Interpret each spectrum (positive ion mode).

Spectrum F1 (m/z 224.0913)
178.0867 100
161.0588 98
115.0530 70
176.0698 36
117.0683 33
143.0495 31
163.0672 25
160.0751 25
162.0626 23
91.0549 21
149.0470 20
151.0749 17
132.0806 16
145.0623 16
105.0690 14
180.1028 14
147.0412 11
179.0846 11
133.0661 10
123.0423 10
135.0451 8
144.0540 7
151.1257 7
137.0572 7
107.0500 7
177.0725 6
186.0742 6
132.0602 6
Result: Ion C11H14NO4+, likely [M+H]+ of C11H13NO4; structure open. This scan alone may not settle the call. Estimated probability 0.71. Elutes at 0.3 min.
Fragment ions: 105.0690 C8H9+ loss of C3H5NO4; 115.0530 C9H7+ loss of C2H7NO4; 132.0806 C9H10N+ loss of C2H4O4; 143.0495 C10H7O+ loss of CH7NO3; 149.0470 C8H7NO2+•; 151.0749 C9H11O2+ loss of C2H3NO2; 160.0751 C10H10NO+ loss of CH2O2 + H2O; 161.0588 C10H9O2+ loss of CH5NO2; 176.0698 C10H10NO2+ loss of CH4O2

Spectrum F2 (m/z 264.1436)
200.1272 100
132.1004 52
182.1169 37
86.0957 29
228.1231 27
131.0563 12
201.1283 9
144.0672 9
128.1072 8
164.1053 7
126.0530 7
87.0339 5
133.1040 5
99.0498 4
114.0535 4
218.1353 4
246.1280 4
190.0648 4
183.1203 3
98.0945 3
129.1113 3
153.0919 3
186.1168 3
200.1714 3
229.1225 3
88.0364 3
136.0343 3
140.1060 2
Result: Ion formula probably C11H22NO6+. This scan alone may not settle the call. Estimated probability 0.89. Elutes at 0.4 min.
Fragment ions: 86.0957 C5H12N+ loss of C6H10O6; 114.0535 C5H8NO2+ loss of C6H14O4; 128.1072 C7H14NO+ loss of C4H8O5; 132.1004 C6H14NO2+ loss of C5H8O4; 164.1053 C10H14NO+ loss of CH8O5; 182.1169 C10H16NO2+ loss of CH6O4; 200.1272 C10H18NO3+ loss of CH2O2 + H2O

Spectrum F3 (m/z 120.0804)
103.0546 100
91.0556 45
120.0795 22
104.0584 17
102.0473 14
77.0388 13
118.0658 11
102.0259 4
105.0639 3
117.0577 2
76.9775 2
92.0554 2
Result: Composition C8H10N+; not identified further. This scan alone may not settle the call. Estimated probability 0.98. Elutes at 0.5 min.
Fragment ions: 77.0388 C6H5+ loss of C2H5N; 103.0546 C8H7+ loss of NH3; 120.0795 C8H10N+ (precursor)

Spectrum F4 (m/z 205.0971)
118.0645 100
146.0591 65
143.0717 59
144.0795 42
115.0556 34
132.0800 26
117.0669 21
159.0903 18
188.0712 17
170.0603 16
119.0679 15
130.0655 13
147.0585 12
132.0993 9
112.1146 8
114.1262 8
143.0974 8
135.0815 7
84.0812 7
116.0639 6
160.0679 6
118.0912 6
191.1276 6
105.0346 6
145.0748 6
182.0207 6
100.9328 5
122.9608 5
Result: Composition C11H13N2O2+; not identified further. This scan alone may not settle the call. Estimated probability 0.90. Elutes at 0.8 min.
Fragment ions: 84.0812 C5H10N+ loss of C6H3NO2; 118.0645 C8H8N+ loss of C3H5NO2; 130.0655 C9H8N+ loss of C2H5NO2; 132.0800 C9H10N+ loss of C2H3NO2; 143.0717 C10H9N+•; 144.0795 C10H10N+ loss of CH3NO2; 146.0591 C9H8NO+ loss of C2H5NO; 159.0903 C10H11N2+ loss of CH2O2; 170.0603 C11H8NO+ loss of H2O + NH3
Candidates for C11H12N2O2 [M+H]+, with the chance of each: Tryptophan, NC(Cc1c[nH]c2ccccc12)C(=O)O, p=19%; something else, p=81%

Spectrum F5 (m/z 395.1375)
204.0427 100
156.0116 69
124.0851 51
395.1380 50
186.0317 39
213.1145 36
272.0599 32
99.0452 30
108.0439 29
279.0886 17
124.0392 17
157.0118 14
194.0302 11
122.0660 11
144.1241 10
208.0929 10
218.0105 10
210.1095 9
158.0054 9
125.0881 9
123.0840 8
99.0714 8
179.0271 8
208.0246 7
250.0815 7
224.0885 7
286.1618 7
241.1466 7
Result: Ion C17H23N4O5S+, likely [M+H]+ of C17H22N4O5S; structure open. Likely class: Benzene and substituted derivatives. Estimated probability 0.89. Elutes at 2.7 min.
Fragment ions: 108.0439 C6H6NO+; 124.0392 C6H6NO2+; 156.0116 C6H6NO2S+; 157.0118 C6H5O5+; 179.0271 C8H7N2OS+; 186.0317 C6H8N3O2S+; 213.1145 C14H15NO+•; 218.0105 C7H8NO5S+ loss of C10H15N3; 250.0815 C11H12N3O4+ loss of C6H11NOS; 272.0599 C14H12N2O2S+•; 279.0886 C12H15N4O2S+ loss of C5H8O3; 395.1380 C17H23N4O5S+ (precursor)
Candidates for C17H22N4O5S [M+H]+, with the chance of each: Cc1cc(C)nc(NS(=O)(=O)c2ccc(NC3CC(O)C(CO)O3)cc2)n1 (in silico), p=17%; something else, p=83%

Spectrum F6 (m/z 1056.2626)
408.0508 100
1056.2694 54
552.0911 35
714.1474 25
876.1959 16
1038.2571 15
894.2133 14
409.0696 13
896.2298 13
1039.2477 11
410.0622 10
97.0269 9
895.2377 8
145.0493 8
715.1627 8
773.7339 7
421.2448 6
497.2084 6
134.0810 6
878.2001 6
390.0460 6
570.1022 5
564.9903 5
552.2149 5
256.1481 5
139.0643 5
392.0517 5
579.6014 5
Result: Neutral losses: C6H12O6 to 876.1959. Low-mass fragments fit 134.0810 C5H12NO3+. Elutes at 3.2 min.

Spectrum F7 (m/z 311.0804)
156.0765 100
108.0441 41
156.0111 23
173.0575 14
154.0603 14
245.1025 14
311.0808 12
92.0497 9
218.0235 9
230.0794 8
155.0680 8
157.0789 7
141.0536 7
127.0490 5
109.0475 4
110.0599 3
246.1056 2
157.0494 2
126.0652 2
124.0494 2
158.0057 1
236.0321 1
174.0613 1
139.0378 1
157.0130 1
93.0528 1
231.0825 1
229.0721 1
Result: [M+H]+ of C12H14N4O4S, probably Sulfadimethoxine, COc1cc(NS(=O)(=O)c2ccc(N)cc2)nc(OC)n1. Likely class: Benzene and substituted derivatives. Estimated probability 0.79. Elutes at 3.8 min.
Fragment ions: 92.0497 C6H6N+; 108.0441 C6H6NO+; 127.0490 C5H7N2O2+ loss of C7H8N2O2S; 141.0536 C7H9O3+ loss of C5H6N4OS; 154.0603 C6H8N3O2+ loss of C6H7NO2S; 156.0111 C6H6NO2S+ loss of C6H9N3O2; 156.0765 C6H10N3O2+ loss of C6H5NO2S; 173.0575 C9H7N3O+•; 245.1025 C12H13N4O2+ loss of H2O2S; 311.0808 C12H15N4O4S+ (precursor)
Candidates for C12H14N4O4S [M+H]+, with the chance of each: Sulfadimethoxine, COc1cc(NS(=O)(=O)c2ccc(N)cc2)nc(OC)n1, p=79%; sulphamoprine, COc1cc(OC)nc(NS(=O)(=O)c2ccc(N)cc2)n1, p=9%; Sulfadoxine, COc1ncnc(NS(=O)(=O)c2ccc(N)cc2)c1OC, p=5%; something else, p=7%

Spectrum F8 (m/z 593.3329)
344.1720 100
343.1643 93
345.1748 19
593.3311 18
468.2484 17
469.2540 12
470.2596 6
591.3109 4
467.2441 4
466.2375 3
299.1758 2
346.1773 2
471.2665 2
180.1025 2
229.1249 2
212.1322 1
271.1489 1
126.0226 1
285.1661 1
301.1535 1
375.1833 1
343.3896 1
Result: Ion C33H45N4O6+, likely [M+H]+ of C33H44N4O6; structure open. Likely class: Tetrapyrroles and derivatives. Estimated probability 0.88. Elutes at 4.2 min.
Fragment ions: 343.1643 C19H23N2O4+; 344.1720 C19H24N2O4+•; 469.2540 C26H35N3O5+•; 593.3311 C33H45N4O6+ (precursor)
Candidates for C33H44N4O6 [M+H]+, with the chance of each: CCC1=C(C)C(=O)NC1CC1=NC(=Cc2[nH]c(CC3NC(=O)C(CC)C3C)c(C)c2CCC(=O)O)C(CCC(=O)O)=C1C (in silico), p=12%; CCC=C(C)C(Cc1[nH]c(C=C2N=C(CC3NC(=O)C(C)=C3CC)C(C)=C2CCC(=O)O)c(CCC(=O)O)c1C)NC=O, p=4%; something else, p=84%

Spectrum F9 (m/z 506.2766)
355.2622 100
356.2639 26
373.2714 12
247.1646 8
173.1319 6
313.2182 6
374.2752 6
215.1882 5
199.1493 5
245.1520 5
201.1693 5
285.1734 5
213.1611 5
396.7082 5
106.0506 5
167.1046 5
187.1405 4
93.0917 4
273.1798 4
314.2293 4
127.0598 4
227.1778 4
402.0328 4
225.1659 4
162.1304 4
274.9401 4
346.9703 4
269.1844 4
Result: Composition C24H44NO8S+; not identified further. This scan alone may not settle the call. Elutes at 4.6 min.

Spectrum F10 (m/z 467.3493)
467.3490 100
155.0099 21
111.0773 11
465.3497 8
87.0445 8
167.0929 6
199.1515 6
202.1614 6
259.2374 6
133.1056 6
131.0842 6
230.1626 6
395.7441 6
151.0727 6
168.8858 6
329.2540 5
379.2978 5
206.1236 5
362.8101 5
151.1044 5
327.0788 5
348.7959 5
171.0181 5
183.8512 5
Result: Ion formula probably C29H48NaO3+. Another ion of the same compound would help confirm this. Elutes at 7.0 min.

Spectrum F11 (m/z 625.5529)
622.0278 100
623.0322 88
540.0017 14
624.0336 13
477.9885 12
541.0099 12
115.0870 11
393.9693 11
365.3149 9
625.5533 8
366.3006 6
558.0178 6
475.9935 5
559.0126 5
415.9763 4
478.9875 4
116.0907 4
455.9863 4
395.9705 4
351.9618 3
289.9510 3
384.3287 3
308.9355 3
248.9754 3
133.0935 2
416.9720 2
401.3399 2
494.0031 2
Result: Composition C37H73N2O5+; not identified further. Much of the strong signal is not assigned to this ion. Elutes at 9.0 min.

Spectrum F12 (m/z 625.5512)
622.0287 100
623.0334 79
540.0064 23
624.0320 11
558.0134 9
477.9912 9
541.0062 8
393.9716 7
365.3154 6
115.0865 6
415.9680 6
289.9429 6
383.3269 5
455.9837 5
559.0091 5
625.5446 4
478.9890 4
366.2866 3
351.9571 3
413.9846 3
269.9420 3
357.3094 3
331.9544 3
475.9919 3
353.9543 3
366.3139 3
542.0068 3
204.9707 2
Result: Composition C37H73N2O5+; not identified further. Much of the strong signal is not assigned to this ion. Elutes at 9.0 min.

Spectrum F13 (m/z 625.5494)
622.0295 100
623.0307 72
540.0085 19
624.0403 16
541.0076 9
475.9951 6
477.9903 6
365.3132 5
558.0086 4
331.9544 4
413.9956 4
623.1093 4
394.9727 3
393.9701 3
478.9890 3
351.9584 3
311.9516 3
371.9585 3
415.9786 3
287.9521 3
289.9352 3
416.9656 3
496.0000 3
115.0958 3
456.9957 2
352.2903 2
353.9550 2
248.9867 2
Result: Ion formula probably C37H73N2O5+. This scan alone may not settle the call. Much of the strong signal is not assigned to this ion. Elutes at 9.2 min.

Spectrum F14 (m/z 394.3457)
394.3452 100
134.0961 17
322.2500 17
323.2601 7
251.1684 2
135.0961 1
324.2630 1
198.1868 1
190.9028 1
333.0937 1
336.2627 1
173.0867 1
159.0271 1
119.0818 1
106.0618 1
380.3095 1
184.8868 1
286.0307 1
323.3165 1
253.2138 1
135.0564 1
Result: [M+H]+ of C28H43N; probably DODPA, CC(C)(C)CC(C)(C)c1ccc(Nc2ccc(C(C)(C)CC(C)(C)C)cc2)cc1 or a near isomer. Likely class: Benzene and substituted derivatives. This scan alone may not settle the call. Estimated probability 0.74. Elutes at 9.7 min.
Fragment ions: 134.0961 C9H12N+; 323.2601 C23H33N+•; 394.3452 C28H44N+ (precursor)
Candidates for C28H43N [M+H]+, with the chance of each: DODPA, CC(C)(C)CC(C)(C)c1ccc(Nc2ccc(C(C)(C)CC(C)(C)C)cc2)cc1, p=43%; CCCCCC(C)(C)c1ccc(Nc2ccc(C(C)(C)CCCCC)cc2)cc1, p=9%; CCCC(C)C(C)(C)c1ccc(Nc2ccc(C(C)(C)C(C)CCC)cc2)cc1, p=3%; something else, p=45%

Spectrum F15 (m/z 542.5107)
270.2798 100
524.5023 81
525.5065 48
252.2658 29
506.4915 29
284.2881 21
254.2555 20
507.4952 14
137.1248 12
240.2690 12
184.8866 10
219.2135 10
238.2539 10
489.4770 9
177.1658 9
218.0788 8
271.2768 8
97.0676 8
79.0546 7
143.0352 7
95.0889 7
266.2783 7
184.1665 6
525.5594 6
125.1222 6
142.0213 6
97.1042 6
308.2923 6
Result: Composition C33H68NO4+; not identified further. This scan alone may not settle the call. Elutes at 9.7 min.

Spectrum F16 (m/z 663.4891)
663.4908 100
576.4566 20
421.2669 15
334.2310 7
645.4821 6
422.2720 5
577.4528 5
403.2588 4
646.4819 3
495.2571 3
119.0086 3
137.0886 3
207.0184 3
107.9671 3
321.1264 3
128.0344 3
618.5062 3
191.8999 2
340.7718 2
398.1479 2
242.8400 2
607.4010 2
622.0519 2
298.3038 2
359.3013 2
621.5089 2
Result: Composition C36H68N2NaO7+; not identified further. This scan alone may not settle the call. Elutes at 9.8 min.

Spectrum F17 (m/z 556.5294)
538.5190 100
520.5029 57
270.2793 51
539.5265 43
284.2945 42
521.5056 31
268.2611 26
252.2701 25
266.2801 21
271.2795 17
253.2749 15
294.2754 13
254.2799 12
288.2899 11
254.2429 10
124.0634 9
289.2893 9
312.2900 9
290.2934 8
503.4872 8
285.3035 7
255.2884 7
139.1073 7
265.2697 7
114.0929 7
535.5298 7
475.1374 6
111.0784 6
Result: Composition C34H70NO4+; not identified further. This scan alone may not settle the call. Elutes at 10.0 min.

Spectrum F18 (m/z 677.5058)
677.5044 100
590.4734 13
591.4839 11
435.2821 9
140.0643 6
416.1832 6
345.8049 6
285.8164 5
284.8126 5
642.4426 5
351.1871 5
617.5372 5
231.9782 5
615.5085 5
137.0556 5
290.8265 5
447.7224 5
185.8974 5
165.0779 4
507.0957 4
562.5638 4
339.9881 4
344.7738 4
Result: Composition C37H70N2NaO7+; not identified further. This scan alone may not settle the call. Elutes at 10.0 min.

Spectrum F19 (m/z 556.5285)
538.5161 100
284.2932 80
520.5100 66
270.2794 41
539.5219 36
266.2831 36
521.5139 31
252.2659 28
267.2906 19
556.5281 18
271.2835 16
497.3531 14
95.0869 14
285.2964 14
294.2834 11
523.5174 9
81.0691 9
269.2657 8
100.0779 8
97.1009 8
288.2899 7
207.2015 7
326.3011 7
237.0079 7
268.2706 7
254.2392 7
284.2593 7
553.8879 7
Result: A weak lead: Cer 34:0;O3, C34H69NO4, [M+H]+. Estimated probability 0.59. Elutes at 10.0 min.
Fragment ions: 81.0691 C6H9+; 97.1009 C7H13+; 266.2831 C18H36N+; 284.2932 C18H38NO+; 538.5161 C34H68NO3+ loss of H2O; 556.5281 C34H70NO4+ (precursor)

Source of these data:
Source: Mus musculus
MS platform: impact
Study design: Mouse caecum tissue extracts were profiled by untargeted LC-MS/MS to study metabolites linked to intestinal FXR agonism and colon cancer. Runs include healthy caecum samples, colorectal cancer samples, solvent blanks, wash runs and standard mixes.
This injection: material: caecum tissue; method: C18 RP-UHPLC, Bruker Maxis Impact, positive ESI; extract: methanol-water (1:1); health: colorectal cancer
Data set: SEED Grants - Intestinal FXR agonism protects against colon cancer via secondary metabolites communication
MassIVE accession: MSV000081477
